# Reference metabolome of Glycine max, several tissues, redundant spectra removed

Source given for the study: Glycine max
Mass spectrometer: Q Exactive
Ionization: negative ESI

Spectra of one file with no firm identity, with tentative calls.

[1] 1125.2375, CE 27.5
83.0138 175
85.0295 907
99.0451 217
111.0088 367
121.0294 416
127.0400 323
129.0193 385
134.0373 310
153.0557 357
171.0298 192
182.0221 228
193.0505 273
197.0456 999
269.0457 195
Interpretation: Small ions: 171.0298 C7H7O5-, 153.0557 C8H9O3-, 129.0193 C5H5O4-, 127.0400 C6H7O3-, 111.0088 C5H3O3-, 99.0451 C5H7O2-, 85.0295 C4H5O2-, 83.0138 C4H3O2-.

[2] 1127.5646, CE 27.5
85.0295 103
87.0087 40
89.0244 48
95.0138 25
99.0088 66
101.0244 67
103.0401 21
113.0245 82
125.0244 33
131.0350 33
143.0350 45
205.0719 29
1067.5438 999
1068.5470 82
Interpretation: Best ion formula, uncertain: C56H87O23-. Confidence 0.81.
Peaks: 85.0295 C4H5O2-; 87.0087 C3H3O3-; 89.0244 C3H5O3-; 99.0088 C4H3O3-; 101.0244 C4H5O3-; 113.0245 C5H5O3-; 143.0350 C6H7O4-; 1067.5438 C54H83O21-

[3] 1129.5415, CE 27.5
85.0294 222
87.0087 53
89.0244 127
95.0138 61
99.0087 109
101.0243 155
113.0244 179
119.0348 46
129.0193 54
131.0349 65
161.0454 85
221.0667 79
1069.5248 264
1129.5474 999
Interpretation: Likely Escin, CC=C(C)C(=O)OC1C(OC(C)=O)C2(CO)C(O)CC3(C)C(=CCC4C5(C)CCC(OC6OC(C(=O)O)C(OC7OC(CO)C(O)C(O)C7O)C(O)C6OC6OC(CO)C(O)C(O)C6O)C(C)(CO)C5CCC43C)C2CC1(C)C or a close isomer (C55H86O24, [M-H]-). Likely class: Prenol lipids. Confidence 0.77.
Peaks: 85.0294 C4H5O2-; 87.0087 C3H3O3-; 89.0244 C3H5O3-; 95.0138 C5H3O2-; 99.0087 C4H3O3-; 101.0243 C4H5O3-; 113.0244 C5H5O3-; 119.0348 C4H7O4-; 129.0193 C5H5O4-; 131.0349 C5H7O4-; 161.0454 C6H9O5-; 221.0667 C8H13O7-; 1069.5248 C53H81O22-; 1129.5474 C55H85O24- precursor

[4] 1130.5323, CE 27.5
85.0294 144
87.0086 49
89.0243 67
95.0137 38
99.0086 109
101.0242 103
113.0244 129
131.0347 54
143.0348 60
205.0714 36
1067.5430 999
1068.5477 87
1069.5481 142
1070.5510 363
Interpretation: Small ions: 143.0348 C6H7O4-, 113.0244 C5H5O3-, 101.0242 C4H5O3-, 99.0086 C4H3O3-, 89.0243 C3H5O3-, 85.0294 C4H5O2-.

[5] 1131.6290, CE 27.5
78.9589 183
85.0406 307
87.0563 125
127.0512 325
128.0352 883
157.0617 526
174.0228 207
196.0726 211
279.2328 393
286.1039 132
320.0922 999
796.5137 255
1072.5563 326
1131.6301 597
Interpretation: Neutral losses: C3H9N to 1072.5563. Small ions: 157.0617 C6H9N2O3-, 128.0352 C5H6NO3-, 127.0512 C5H7N2O2-, 87.0563 C3H7N2O-, 85.0406 C3H5N2O-.

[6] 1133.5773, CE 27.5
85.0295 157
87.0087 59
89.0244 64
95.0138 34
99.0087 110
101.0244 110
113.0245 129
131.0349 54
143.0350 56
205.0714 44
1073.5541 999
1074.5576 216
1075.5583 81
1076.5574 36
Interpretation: Neutral losses: C2H4O2 to 1073.5541. Small ions: 143.0350 C6H7O4-, 131.0349 C5H7O4-, 113.0245 C5H5O3-, 101.0244 C4H5O3-, 99.0087 C4H3O3-, 89.0244 C3H5O3-, 87.0087 C3H3O3-, 85.0295 C4H5O2-.

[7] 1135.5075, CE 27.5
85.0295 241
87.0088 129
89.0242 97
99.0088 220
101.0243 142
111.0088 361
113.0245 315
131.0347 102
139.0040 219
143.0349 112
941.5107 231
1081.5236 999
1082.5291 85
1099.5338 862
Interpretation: Likely formula C54H84O23 ([M+Cl]-, ion C54H84ClO23-). Confidence 0.78.
Peaks: 85.0295 C4H5O2-; 87.0088 C3H3O3-; 89.0242 C3H5O3-; 99.0088 C4H3O3-; 101.0243 C4H5O3-; 111.0088 C5H3O3-; 113.0245 C5H5O3-; 131.0347 C5H7O4-; 143.0349 C6H7O4-; 1081.5236 C54H81O22-; 1099.5338 C54H83O23-

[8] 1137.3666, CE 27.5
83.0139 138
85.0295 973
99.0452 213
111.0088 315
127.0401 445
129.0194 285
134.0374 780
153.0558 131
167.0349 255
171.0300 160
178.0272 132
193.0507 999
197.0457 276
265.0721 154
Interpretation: Small ions: 171.0300 C7H7O5-, 153.0558 C8H9O3-, 129.0194 C5H5O4-, 127.0401 C6H7O3-, 111.0088 C5H3O3-, 99.0452 C5H7O2-, 85.0295 C4H5O2-, 83.0139 C4H3O2-.

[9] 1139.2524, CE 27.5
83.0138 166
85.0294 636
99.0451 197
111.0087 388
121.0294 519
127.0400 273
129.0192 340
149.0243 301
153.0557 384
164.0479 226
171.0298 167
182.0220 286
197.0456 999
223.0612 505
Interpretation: Small ions: 171.0298 C7H7O5-, 153.0557 C8H9O3-, 129.0192 C5H5O4-, 127.0400 C6H7O3-, 111.0087 C5H3O3-, 99.0451 C5H7O2-, 85.0294 C4H5O2-, 83.0138 C4H3O2-.

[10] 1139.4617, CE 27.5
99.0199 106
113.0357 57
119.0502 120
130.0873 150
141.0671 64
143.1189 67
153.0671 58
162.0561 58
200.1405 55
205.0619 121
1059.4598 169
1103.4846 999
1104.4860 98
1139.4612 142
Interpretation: Neutral losses: HCl to 1103.4846. Small ions: 153.0671 C7H9N2O2-, 143.1189 C7H15N2O-, 141.0671 C6H9N2O2-, 130.0873 C6H12NO2-, 113.0357 C4H5N2O2-, 99.0199 C3H3N2O2-.

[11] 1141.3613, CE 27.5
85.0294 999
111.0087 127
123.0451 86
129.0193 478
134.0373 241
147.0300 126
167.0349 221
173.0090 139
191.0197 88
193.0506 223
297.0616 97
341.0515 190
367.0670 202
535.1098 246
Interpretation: Small ions: 147.0300 C5H7O5-, 129.0193 C5H5O4-, 123.0451 C7H7O2-, 111.0087 C5H3O3-, 85.0294 C4H5O2-.

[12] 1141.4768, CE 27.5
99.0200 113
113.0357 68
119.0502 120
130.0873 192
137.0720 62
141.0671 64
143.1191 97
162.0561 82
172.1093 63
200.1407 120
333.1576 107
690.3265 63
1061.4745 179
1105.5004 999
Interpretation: Neutral losses: HCl to 1105.5004. Small ions: 143.1191 C7H15N2O-, 141.0671 C6H9N2O2-, 137.0720 C7H9N2O-, 130.0873 C6H12NO2-, 113.0357 C4H5N2O2-, 99.0200 C3H3N2O2-.

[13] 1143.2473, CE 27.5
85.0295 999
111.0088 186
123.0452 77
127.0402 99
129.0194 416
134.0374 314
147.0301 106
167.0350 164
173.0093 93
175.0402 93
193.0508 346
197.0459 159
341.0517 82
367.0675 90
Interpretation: Small ions: 173.0093 C6H5O6-, 129.0194 C5H5O4-, 127.0402 C6H7O3-, 123.0452 C7H7O2-, 111.0088 C5H3O3-, 85.0295 C4H5O2-.

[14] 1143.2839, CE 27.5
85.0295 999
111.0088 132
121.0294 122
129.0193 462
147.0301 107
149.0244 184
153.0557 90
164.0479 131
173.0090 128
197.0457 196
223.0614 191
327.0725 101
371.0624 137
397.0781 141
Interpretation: Small ions: 173.0090 C6H5O6-, 153.0557 C8H9O3-, 129.0193 C5H5O4-, 111.0088 C5H3O3-, 85.0295 C4H5O2-.

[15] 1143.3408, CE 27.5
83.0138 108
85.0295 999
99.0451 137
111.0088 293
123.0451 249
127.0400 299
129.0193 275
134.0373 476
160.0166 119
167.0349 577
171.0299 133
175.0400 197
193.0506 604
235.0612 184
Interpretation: Small ions: 171.0299 C7H7O5-, 129.0193 C5H5O4-, 127.0400 C6H7O3-, 123.0451 C7H7O2-, 111.0088 C5H3O3-, 99.0451 C5H7O2-, 85.0295 C4H5O2-, 83.0138 C4H3O2-.

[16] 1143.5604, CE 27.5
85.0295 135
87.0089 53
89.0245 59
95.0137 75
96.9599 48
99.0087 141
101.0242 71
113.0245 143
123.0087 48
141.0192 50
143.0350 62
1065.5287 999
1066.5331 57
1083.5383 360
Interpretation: Best ion formula, uncertain: C56H87O24-. Confidence 0.85.
Peaks: 85.0295 C4H5O2-; 87.0089 C3H3O3-; 89.0245 C3H5O3-; 95.0137 C5H3O2-; 99.0087 C4H3O3-; 101.0242 C4H5O3-; 113.0245 C5H5O3-; 141.0192 C6H5O4-; 143.0350 C6H7O4-; 1065.5287 C54H81O21-; 1083.5383 C54H83O22-

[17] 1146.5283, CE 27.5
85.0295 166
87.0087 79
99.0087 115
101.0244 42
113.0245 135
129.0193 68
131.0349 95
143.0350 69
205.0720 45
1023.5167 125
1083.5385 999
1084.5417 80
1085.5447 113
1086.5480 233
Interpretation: Small ions: 143.0350 C6H7O4-, 131.0349 C5H7O4-, 129.0193 C5H5O4-, 113.0245 C5H5O3-, 99.0087 C4H3O3-, 87.0087 C3H3O3-, 85.0295 C4H5O2-.

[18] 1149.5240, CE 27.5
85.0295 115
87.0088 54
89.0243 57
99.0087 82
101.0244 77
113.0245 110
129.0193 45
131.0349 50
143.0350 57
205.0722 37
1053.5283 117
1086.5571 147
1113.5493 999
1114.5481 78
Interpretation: Best ion formula, uncertain: C55H86ClO23-. Confidence 0.66.
Peaks: 85.0295 C4H5O2-; 87.0088 C3H3O3-; 89.0243 C3H5O3-; 99.0087 C4H3O3-; 101.0244 C4H5O3-; 113.0245 C5H5O3-; 129.0193 C5H5O4-; 131.0349 C5H7O4-; 143.0350 C6H7O4-; 1053.5283 C53H81O21-; 1086.5571 C54H86O22-•; 1113.5493 C55H85O23-

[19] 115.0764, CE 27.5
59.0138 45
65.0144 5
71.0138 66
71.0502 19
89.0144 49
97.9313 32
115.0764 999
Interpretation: [M-H]- of C6H12O2; best candidate, uncertain: 4-Methylvaleric acid, CC(C)CCC(=O)O. Confidence 0.52.
Peaks: 59.0138 C2H3O2-; 71.0138 C3H3O2-; 71.0502 C4H7O-; 115.0764 C6H11O2- precursor
Candidates for C6H12O2 [M-H]-, with the chance of each: 4-Methylvaleric acid, CC(C)CCC(=O)O: 0.52; 2-ethylbutyric acid, CCC(CC)C(=O)O: 0.15; hexanoate, CCCCCC(=O)O: 0.04; not listed: 0.29

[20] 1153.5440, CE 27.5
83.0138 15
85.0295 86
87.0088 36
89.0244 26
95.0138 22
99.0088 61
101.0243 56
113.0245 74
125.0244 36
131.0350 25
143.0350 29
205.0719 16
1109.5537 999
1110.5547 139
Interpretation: Neutral losses: CO2 to 1109.5537. Small ions: 113.0245 C5H5O3-, 101.0243 C4H5O3-, 99.0088 C4H3O3-, 85.0295 C4H5O2-.

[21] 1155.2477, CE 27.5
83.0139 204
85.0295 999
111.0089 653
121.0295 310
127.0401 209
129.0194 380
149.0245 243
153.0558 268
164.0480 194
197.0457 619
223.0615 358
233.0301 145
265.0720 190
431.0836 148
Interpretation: Small ions: 153.0558 C8H9O3-, 129.0194 C5H5O4-, 127.0401 C6H7O3-, 111.0089 C5H3O3-, 85.0295 C4H5O2-, 83.0139 C4H3O2-.

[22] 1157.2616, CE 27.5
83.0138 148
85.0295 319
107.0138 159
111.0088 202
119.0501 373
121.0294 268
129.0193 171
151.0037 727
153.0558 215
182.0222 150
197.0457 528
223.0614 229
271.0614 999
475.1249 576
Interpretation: Small ions: 153.0558 C8H9O3-, 129.0193 C5H5O4-, 111.0088 C5H3O3-, 85.0295 C4H5O2-, 83.0138 C4H3O2-.

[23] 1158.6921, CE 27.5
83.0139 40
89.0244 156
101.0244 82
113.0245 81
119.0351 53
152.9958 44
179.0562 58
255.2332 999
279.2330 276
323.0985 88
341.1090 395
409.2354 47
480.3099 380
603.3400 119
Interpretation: Small ions: 119.0351 C4H7O4-, 113.0245 C5H5O3-, 101.0244 C4H5O3-, 89.0244 C3H5O3-. Possible markers: 89.0244 (lactate).

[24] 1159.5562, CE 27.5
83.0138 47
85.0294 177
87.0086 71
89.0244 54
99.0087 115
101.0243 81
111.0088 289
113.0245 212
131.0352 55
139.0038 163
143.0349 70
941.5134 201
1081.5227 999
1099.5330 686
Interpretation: Best ion formula, uncertain: C56H87O25-. Confidence 0.81.
Peaks: 83.0138 C4H3O2-; 85.0294 C4H5O2-; 87.0086 C3H3O3-; 89.0244 C3H5O3-; 99.0087 C4H3O3-; 101.0243 C4H5O3-; 111.0088 C5H3O3-; 113.0245 C5H5O3-; 131.0352 C5H7O4-; 143.0349 C6H7O4-; 1081.5227 C54H81O22-; 1099.5330 C54H83O23-

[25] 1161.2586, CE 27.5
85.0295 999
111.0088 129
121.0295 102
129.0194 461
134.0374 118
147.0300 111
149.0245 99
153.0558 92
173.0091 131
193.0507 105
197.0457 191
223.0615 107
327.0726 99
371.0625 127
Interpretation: Small ions: 173.0091 C6H5O6-, 153.0558 C8H9O3-, 129.0194 C5H5O4-, 111.0088 C5H3O3-, 85.0295 C4H5O2-.

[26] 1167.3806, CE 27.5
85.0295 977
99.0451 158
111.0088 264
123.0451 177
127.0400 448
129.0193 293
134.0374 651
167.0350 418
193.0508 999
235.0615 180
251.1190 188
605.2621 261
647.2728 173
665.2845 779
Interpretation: Small ions: 129.0193 C5H5O4-, 127.0400 C6H7O3-, 123.0451 C7H7O2-, 111.0088 C5H3O3-, 99.0451 C5H7O2-, 85.0295 C4H5O2-.

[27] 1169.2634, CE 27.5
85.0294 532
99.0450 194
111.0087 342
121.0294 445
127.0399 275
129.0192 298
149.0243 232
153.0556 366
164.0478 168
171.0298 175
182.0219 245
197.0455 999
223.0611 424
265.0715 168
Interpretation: Small ions: 171.0298 C7H7O5-, 153.0556 C8H9O3-, 129.0192 C5H5O4-, 127.0399 C6H7O3-, 111.0087 C5H3O3-, 99.0450 C5H7O2-, 85.0294 C4H5O2-.

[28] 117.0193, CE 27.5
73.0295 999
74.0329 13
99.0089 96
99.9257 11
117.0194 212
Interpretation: Likely Succinic acid, O=C(O)CCC(=O)O (C4H6O4, [M-H]-). Confidence 0.73.
Peaks: 73.0295 C3H5O2-; 99.0089 C4H3O3-; 117.0194 C4H5O4- precursor
Candidates for C4H6O4 [M-H]-, with the chance of each: Succinic acid, O=C(O)CCC(=O)O: 0.73; not listed: 0.27

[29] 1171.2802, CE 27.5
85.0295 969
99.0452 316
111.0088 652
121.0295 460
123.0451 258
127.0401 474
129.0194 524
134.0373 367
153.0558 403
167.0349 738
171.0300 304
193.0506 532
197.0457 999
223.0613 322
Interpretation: Small ions: 171.0300 C7H7O5-, 153.0558 C8H9O3-, 129.0194 C5H5O4-, 127.0401 C6H7O3-, 123.0451 C7H7O2-, 111.0088 C5H3O3-, 99.0452 C5H7O2-, 85.0295 C4H5O2-.
